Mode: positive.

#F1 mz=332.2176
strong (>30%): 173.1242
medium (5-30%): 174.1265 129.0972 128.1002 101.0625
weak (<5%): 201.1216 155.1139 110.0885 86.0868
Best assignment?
Composition C15H30N3O5+; not identified further. This scan alone may not settle the call. Some main peaks are unassigned, so the spectrum may be mixed. Elutes at 3.6 min.

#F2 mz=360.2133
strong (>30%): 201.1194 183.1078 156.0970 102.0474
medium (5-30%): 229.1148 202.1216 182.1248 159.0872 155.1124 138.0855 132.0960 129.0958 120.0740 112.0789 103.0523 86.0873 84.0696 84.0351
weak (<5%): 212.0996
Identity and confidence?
Composition C16H30N3O6+; not identified further. This scan alone may not settle the call. Some main peaks are unassigned, so the spectrum may be mixed. Elutes at 3.6 min.

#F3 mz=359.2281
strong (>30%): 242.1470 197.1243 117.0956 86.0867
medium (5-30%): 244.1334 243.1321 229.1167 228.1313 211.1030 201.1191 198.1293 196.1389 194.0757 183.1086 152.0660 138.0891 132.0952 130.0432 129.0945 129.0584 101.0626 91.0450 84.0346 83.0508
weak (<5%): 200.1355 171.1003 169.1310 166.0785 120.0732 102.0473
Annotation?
Best ion formula, uncertain: C16H31N4O5+. This scan alone may not settle the call. Some main peaks are unassigned, so the spectrum may be mixed. Elutes at 3.7 min.

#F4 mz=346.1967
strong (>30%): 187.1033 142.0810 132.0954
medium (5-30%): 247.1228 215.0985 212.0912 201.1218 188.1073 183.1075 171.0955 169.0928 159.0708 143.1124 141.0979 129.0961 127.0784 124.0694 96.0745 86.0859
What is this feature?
Composition C15H28N3O6+; not identified further. This scan alone may not settle the call. Some main peaks are unassigned, so the spectrum may be mixed. Elutes at 3.7 min.

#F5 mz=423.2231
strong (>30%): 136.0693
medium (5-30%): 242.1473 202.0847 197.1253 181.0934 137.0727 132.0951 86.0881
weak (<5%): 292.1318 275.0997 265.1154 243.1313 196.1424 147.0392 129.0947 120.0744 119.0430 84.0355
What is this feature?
Composition C20H31N4O6+; not identified further. This scan alone may not settle the call. Some main peaks are unassigned, so the spectrum may be mixed. Elutes at 3.8 min.

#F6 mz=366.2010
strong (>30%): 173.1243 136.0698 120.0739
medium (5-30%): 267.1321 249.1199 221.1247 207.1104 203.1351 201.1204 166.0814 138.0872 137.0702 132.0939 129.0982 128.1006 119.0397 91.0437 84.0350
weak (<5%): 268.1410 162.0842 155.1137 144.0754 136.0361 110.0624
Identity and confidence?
Best ion formula, uncertain: C18H28N3O5+. This scan alone may not settle the call. Some main peaks are unassigned, so the spectrum may be mixed. Elutes at 3.8 min.

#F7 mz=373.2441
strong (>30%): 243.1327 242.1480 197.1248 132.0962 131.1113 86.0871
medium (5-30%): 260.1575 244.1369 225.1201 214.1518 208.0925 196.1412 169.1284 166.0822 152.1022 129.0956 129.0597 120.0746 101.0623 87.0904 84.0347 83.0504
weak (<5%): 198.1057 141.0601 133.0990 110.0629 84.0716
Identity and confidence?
Composition C17H33N4O5+; not identified further. This scan alone may not settle the call. Some main peaks are unassigned, so the spectrum may be mixed. Elutes at 3.9 min.

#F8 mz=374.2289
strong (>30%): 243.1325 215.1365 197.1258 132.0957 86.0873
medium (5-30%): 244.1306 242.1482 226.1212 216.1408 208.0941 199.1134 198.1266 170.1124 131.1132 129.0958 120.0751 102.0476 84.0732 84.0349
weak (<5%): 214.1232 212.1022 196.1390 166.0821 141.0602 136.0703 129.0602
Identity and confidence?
Composition C17H32N3O6+; not identified further. This scan alone may not settle the call. Some main peaks are unassigned, so the spectrum may be mixed. Elutes at 4.0 min.

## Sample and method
Sample origin: Kyphosus vaigiensis
MS platform: maXis
Study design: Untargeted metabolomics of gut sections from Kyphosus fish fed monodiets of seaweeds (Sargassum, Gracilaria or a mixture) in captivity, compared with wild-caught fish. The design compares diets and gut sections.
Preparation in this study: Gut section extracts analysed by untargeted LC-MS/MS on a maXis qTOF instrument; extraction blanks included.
Material: stomach
Treatment: mixed Sargassum and Gracilaria diet
Setting: farmed
Study: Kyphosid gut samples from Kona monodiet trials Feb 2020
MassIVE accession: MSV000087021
